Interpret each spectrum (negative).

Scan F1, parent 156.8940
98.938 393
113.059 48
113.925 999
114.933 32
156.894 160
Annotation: Reads as inorganic or metal-containing ion. The spectrum may be mixed. Retention time: 17.5 min. CE 21.5.

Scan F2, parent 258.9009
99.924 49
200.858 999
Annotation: Reads as inorganic or metal-containing ion. This scan alone may not settle the call. Retention time: 17.5 min. CE 21.5.

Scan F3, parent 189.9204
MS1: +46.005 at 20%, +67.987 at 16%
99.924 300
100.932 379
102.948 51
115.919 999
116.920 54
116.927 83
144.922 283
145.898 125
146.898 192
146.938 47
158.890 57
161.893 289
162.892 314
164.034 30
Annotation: Reads as inorganic or metal-containing ion. Retention time: 17.5 min. CE 21.5.

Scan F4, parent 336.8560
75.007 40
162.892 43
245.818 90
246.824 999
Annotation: Reads as inorganic or metal-containing ion. Retention time: 17.5 min. CE 21.5.

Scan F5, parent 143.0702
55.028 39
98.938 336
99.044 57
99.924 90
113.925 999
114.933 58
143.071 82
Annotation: Reads as inorganic or metal-containing ion. The spectrum may be mixed. Retention time: 17.5 min. CE 21.5.

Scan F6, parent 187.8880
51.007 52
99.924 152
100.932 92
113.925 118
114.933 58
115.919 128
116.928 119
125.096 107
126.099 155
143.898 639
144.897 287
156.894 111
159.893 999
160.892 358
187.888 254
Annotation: Reads as inorganic or metal-containing ion. Retention time: 17.5 min. CE 21.5.

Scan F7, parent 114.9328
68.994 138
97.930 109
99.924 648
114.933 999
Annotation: Reads as inorganic or metal-containing ion. This scan alone may not settle the call. Retention time: 17.5 min. CE 21.5.

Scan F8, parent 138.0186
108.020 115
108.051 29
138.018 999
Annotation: Reads as inorganic or metal-containing ion. This scan alone may not settle the call. Retention time: 17.6 min. CE 21.5.

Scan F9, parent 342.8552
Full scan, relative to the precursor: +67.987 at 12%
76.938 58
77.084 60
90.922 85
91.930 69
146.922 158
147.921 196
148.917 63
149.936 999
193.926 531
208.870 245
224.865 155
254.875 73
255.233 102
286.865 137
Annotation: Reads as inorganic or metal-containing ion. Retention time: 17.6 min. CE 21.5.

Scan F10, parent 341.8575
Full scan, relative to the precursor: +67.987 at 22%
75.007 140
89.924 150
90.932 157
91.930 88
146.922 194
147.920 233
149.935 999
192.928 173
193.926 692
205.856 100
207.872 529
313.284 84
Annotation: Reads as inorganic or metal-containing ion. Retention time: 17.6 min. CE 21.5.

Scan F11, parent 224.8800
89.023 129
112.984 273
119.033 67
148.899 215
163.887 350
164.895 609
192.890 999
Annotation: Reads as inorganic or metal-containing ion. Retention time: 17.6 min. CE 21.5.

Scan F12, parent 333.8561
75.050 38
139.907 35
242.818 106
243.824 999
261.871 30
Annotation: Reads as inorganic or metal-containing ion. This scan alone may not settle the call. Retention time: 17.6 min. CE 21.5.

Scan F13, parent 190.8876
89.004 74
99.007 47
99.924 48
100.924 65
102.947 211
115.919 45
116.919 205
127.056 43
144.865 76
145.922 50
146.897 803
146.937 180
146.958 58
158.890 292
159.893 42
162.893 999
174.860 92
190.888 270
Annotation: Reads as inorganic or metal-containing ion. The spectrum may be mixed. Retention time: 17.6 min. CE 21.5.

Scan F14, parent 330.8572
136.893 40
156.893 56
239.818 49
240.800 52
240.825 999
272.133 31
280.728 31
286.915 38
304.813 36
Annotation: Reads as inorganic or metal-containing ion. This scan alone may not settle the call. Retention time: 17.6 min. CE 21.5.

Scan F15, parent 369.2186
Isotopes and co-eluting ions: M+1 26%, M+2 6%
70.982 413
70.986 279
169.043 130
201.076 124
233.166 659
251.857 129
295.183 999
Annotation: Composition C22H29N2O3-; not identified further. This scan alone may not settle the call. Retention time: 17.6 min. CE 21.5.
Peaks: 233.166 = C14H21N2O- (C8H8O2 lost) | 295.183 = C19H23N2O- (C3H6O2 lost)

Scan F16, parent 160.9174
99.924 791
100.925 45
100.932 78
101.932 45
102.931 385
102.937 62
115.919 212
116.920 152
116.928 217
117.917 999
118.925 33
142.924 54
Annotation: Reads as inorganic or metal-containing ion. The spectrum may be mixed. Retention time: 17.6 min. CE 21.5.

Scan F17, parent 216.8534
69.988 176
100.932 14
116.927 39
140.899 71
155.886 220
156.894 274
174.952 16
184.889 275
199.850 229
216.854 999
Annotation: Reads as inorganic or metal-containing ion. Retention time: 17.6 min. CE 21.5.

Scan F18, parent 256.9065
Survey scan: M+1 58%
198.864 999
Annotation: Reads as inorganic or metal-containing ion. This scan alone may not settle the call. Retention time: 17.6 min. CE 21.5.

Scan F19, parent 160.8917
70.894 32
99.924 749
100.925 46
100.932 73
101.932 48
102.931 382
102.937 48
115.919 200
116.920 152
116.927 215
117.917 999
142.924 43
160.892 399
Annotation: Reads as inorganic or metal-containing ion. The spectrum may be mixed. Retention time: 17.6 min. CE 21.5.

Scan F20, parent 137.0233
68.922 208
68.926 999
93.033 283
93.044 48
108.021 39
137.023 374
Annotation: Reads as inorganic or metal-containing ion. This scan alone may not settle the call. The spectrum may be mixed. Retention time: 17.6 min. CE 21.5.

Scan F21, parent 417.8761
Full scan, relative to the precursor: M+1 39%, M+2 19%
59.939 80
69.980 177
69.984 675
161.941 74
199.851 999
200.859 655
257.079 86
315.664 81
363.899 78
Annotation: Reads as inorganic or metal-containing ion. Retention time: 17.6 min. CE 21.5.

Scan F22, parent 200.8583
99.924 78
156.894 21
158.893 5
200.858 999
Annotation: Reads as inorganic or metal-containing ion. Retention time: 17.6 min. CE 21.5.

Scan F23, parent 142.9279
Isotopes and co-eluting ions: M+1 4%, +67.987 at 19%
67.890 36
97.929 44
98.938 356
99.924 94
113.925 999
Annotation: Reads as inorganic or metal-containing ion. This scan alone may not settle the call. Retention time: 17.6 min. CE 21.5.

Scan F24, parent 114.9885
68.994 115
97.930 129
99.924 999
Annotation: Reads as inorganic or metal-containing ion. This scan alone may not settle the call. The spectrum may be mixed. Retention time: 17.6 min. CE 21.5.

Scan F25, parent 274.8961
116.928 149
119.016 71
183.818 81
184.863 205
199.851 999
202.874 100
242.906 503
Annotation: Reads as inorganic or metal-containing ion. Retention time: 17.6 min. CE 21.5.

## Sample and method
Organism or sample type: Solanum lycopersicum
MS platform: Thermo Q Exactive Plus Orbitrap
Preparation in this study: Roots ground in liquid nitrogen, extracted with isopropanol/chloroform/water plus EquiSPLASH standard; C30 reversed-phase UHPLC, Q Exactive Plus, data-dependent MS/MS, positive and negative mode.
Material: roots
Strain: Moneymaker
Treatment: hypoxia (48 h waterlogging)
Method: C30 reversed phase, negative mode
Extract: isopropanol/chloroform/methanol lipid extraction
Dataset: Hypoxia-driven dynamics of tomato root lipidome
